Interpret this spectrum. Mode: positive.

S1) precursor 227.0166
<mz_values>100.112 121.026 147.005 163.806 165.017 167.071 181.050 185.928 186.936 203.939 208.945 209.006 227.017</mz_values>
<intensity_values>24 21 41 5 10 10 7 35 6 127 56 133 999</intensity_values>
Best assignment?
Tentative composition C7H8NaO7+. Another ion of the same compound would help confirm this. Elutes at 420 s.

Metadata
Study organism: Solanum lycopersicum
Acquired on: Q Exactive
Preparation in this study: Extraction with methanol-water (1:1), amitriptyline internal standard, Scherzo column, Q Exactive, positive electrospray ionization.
Extract: methanol-water (1:1)
Method: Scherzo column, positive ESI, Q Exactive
Material: soil
Study: Tomato Endophyte Positive Mode
Tags: Tomato, Endophyte
